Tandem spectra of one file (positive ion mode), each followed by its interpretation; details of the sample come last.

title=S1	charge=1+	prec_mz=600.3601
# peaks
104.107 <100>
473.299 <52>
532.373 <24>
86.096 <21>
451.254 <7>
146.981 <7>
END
By mass alone: 104.107 C5H14NO+, 86.096 C5H12N+. Retention 7.2 min.

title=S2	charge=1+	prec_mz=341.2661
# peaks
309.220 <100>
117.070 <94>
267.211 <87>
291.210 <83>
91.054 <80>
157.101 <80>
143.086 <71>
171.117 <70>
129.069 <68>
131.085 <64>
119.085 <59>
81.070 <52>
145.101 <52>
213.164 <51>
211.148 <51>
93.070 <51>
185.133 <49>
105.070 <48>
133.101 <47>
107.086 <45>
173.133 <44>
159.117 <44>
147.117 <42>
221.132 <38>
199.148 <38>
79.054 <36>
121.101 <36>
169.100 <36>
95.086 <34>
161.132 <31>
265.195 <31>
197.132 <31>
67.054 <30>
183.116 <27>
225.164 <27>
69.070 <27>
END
Composition C18H38NaO4+; not identified further. Another ion of the same compound would help confirm this. Retention 7.2 min.

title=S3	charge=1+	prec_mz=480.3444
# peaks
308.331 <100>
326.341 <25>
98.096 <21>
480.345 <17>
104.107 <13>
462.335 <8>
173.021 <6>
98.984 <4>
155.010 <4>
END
Likely the lipid LPE O-19:1 (C24H50NO6P, [M+H]+). (p = 0.89). Retention 7.2 min.
Annotated peaks: 98.096: C6H12N+; 98.984: H4O4P+; 104.107: C5H14NO+; 155.010: C3H8O5P+; 173.021: C3H10O6P+; 308.331: C21H42N+; 326.341: C21H44NO+; 462.335: C24H49NO5P+; 480.345: precursor

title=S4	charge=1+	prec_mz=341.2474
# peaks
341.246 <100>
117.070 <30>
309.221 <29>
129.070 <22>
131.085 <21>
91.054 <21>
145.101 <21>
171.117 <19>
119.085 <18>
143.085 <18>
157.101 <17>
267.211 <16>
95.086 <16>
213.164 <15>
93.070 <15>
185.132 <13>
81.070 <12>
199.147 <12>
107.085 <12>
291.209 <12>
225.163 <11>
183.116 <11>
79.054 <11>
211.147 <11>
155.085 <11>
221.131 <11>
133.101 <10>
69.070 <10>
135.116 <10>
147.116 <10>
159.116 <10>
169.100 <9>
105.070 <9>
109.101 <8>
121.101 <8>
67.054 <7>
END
A weak lead: FA 22:6;O methyl ester, C23H34O3, [M+H-H2O]+. (p = 0.57). Retention 7.2 min.
Annotated peaks: 67.054: C5H7+; 69.070: C5H9+; 79.054: C6H7+; 81.070: C6H9+; 91.054: C7H7+; 93.070: C7H9+; 95.086: C7H11+; 105.070: C8H9+; 107.085: C8H11+; 109.101: C8H13+; 117.070: C9H9+; 119.085: C9H11+; 121.101: C9H13+; 129.070: C10H9+; 131.085: C10H11+; 133.101: C10H13+; 135.116: C10H15+; 143.085: C11H11+; 145.101: C11H13+; 147.116: C11H15+; 155.085: C12H11+; 157.101: C12H13+; 159.116: C12H15+; 169.100: C13H13+; 171.117: C13H15+; 183.116: C14H15+; 185.132: C14H17+; 199.147: C15H19+; 211.147: C16H19+; 213.164: C16H21+; 225.163: C17H21+; 267.211: C20H27+; 309.221: C22H29O+; 341.246: precursor

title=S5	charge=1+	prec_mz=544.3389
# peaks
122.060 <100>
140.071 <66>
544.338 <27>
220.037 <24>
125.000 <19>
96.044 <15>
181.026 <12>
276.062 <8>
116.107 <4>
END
Formula candidates: C28H51NO7P+ (score 0.72, explains 79%). Top candidate: [M+H]+ of C28H50NO7P. Assuming C28H51NO7P+: fragments: 220.037 C7H11NO5P+, 181.026 C5H10O5P+, 140.071 C7H10NO2+, 125.000 C2H6O4P+, 122.060 C7H8NO+, 116.107 C6H14NO+, 96.044 C5H6NO+. Retention 7.3 min.

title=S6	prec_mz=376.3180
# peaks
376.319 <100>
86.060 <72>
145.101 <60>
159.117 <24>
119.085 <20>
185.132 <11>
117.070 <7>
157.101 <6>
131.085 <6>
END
By mass alone: 159.117 C12H15+, 157.101 C12H13+, 145.101 C11H13+, 131.085 C10H11+, 119.085 C9H11+, 117.070 C9H9+, 86.060 C4H8NO+. Retention 7.3 min.

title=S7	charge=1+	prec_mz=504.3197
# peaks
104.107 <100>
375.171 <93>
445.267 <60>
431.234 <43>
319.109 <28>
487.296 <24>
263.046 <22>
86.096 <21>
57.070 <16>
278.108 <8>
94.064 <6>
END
By mass alone: 104.107 C5H14NO+, 86.096 C5H12N+. Retention 7.3 min.

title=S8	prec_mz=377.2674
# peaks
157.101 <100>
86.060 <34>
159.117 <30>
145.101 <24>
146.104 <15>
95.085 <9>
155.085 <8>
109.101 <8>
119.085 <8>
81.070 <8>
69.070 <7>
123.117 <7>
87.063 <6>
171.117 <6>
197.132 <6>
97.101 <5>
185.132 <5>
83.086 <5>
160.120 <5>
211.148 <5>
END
Tentative composition C23H37O4+. A better scan would help confirm this. (p = 0.81). Retention 7.4 min.
Annotated peaks: 69.070: C5H9+; 81.070: C6H9+; 83.086: C6H11+; 95.085: C7H11+; 97.101: C7H13+; 109.101: C8H13+; 119.085: C9H11+; 123.117: C9H15+; 145.101: C11H13+; 155.085: C12H11+; 157.101: C12H13+; 159.117: C12H15+; 171.117: C13H15+; 185.132: C14H17+; 197.132: C15H17+

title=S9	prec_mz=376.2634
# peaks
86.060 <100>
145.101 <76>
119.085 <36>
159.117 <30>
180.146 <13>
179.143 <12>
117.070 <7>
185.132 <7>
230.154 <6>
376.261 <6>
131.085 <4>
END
Tentative composition C26H34NO+. (p = 0.58). Retention 7.4 min.
Annotated peaks: 86.060: C4H8NO+; 117.070: C9H9+; 119.085: C9H11+; 131.085: C10H11+; 145.101: C11H13+; 159.117: C12H15+; 179.143: C12H19O+; 185.132: C14H17+; 230.154: C15H20NO+; 376.261: precursor

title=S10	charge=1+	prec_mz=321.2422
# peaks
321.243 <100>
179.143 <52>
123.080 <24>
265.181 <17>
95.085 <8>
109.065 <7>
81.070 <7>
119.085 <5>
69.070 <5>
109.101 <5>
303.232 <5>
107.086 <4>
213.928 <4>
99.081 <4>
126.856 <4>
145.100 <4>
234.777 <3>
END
A weak lead: FA 20:4;O, C20H32O3, [M+H]+. (p = 0.51). Retention 7.4 min.
Annotated peaks: 69.070: C5H9+; 81.070: C6H9+; 95.085: C7H11+; 99.081: C6H11O+; 107.086: C8H11+; 109.065: C7H9O+; 109.101: C8H13+; 119.085: C9H11+; 123.080: C8H11O+; 145.100: C11H13+; 179.143: C12H19O+; 265.181: C16H25O3+; 303.232: C20H31O2+; 321.243: precursor

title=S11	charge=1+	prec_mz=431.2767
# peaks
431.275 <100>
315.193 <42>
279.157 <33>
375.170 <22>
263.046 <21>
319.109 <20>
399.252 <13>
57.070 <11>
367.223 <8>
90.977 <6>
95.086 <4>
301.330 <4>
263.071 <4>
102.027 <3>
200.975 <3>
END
Tentative composition C24H40NaO5+. (p = 0.77). Retention 7.4 min.
Annotated peaks: 57.070: C4H9+; 95.086: C7H11+; 279.157: C14H24NaO4+; 315.193: C18H28NaO3+; 431.275: precursor

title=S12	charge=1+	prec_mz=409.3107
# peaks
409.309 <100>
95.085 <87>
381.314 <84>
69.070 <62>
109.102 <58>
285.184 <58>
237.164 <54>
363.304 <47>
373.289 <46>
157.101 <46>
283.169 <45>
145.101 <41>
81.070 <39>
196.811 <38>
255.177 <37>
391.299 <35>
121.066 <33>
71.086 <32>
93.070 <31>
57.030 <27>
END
Tentative composition C28H41O2+. A better scan would help confirm this. (p = 0.89). Retention 7.5 min.
Annotated peaks: 69.070: C5H9+; 71.086: C5H11+; 81.070: C6H9+; 93.070: C7H9+; 95.085: C7H11+; 109.102: C8H13+; 145.101: C11H13+; 157.101: C12H13+; 237.164: C18H21+; 283.169: C19H23O2+; 363.304: C27H39+; 373.289: C28H37+; 381.314: C27H41O+; 391.299: C28H39O+; 409.309: precursor

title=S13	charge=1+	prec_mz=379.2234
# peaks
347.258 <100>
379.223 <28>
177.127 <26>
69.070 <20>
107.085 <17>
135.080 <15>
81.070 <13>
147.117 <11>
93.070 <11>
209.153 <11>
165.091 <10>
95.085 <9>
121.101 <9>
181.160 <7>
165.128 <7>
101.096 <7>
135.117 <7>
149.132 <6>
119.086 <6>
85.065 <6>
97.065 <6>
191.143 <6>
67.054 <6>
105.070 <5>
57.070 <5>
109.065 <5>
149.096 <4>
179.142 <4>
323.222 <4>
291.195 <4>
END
By mass alone: 165.128 C11H17O+, 165.091 C10H13O2+, 149.132 C11H17+, 147.117 C11H15+, 135.117 C10H15+, 135.080 C9H11O+, 121.101 C9H13+, 119.086 C9H11+, 107.085 C8H11+, 101.096 C6H13O+, 97.065 C6H9O+, 95.085 C7H11+, 93.070 C7H9+, 85.065 C5H9O+, 81.070 C6H9+, 69.070 C5H9+, 67.054 C5H7+. Retention 7.5 min.

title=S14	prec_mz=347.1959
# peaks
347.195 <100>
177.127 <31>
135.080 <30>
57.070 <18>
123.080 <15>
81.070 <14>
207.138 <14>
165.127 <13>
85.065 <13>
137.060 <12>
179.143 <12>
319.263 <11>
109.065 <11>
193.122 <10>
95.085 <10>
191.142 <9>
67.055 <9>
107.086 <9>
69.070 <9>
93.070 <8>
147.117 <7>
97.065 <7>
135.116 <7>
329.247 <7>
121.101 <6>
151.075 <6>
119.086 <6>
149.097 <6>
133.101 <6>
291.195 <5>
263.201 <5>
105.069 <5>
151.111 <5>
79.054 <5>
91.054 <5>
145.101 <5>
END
By mass alone: 165.127 C11H17O+, 151.111 C10H15O+, 149.097 C10H13O+, 147.117 C11H15+, 145.101 C11H13+, 137.060 C8H9O2+, 135.080 C9H11O+, 133.101 C10H13+, 123.080 C8H11O+, 121.101 C9H13+, 119.086 C9H11+, 109.065 C7H9O+, 107.086 C8H11+, 105.069 C8H9+, 97.065 C6H9O+, 95.085 C7H11+, 93.070 C7H9+, 91.054 C7H7+, 85.065 C5H9O+, 81.070 C6H9+, 79.054 C6H7+, 69.070 C5H9+, 67.055 C5H7+, 57.070 C4H9+. Retention 7.5 min.

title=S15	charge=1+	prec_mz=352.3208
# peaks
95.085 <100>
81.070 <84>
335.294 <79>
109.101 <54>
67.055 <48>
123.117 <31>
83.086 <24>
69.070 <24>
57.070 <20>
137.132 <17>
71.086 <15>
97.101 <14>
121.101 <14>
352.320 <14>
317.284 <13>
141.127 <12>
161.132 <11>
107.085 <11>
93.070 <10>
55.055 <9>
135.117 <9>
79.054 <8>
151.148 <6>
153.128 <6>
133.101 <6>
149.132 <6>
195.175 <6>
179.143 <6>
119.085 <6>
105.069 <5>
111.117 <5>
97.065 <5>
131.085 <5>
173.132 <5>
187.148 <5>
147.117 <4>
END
A weak lead: FA 22:3, C22H38O2, [M+NH4]+. (p = 0.54). Retention 7.6 min.
Annotated peaks: 55.055: C4H7+; 57.070: C4H9+; 67.055: C5H7+; 69.070: C5H9+; 71.086: C5H11+; 79.054: C6H7+; 81.070: C6H9+; 83.086: C6H11+; 93.070: C7H9+; 95.085: C7H11+; 97.065: C6H9O+; 97.101: C7H13+; 105.069: C8H9+; 107.085: C8H11+; 109.101: C8H13+; 111.117: C8H15+; 119.085: C9H11+; 121.101: C9H13+; 123.117: C9H15+; 131.085: C10H11+; 133.101: C10H13+; 135.117: C10H15+; 137.132: C10H17+; 141.127: C9H17O+; 147.117: C11H15+; 149.132: C11H17+; 151.148: C11H19+; 153.128: C10H17O+; 161.132: C12H17+; 173.132: C13H17+; 179.143: C12H19O+; 187.148: C14H19+; 195.175: C13H23O+; 317.284: C22H37O+; 335.294: C22H39O2+; 352.320: precursor

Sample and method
Source given for the study: environmental samples
Acquired on: Q Exactive
Preparation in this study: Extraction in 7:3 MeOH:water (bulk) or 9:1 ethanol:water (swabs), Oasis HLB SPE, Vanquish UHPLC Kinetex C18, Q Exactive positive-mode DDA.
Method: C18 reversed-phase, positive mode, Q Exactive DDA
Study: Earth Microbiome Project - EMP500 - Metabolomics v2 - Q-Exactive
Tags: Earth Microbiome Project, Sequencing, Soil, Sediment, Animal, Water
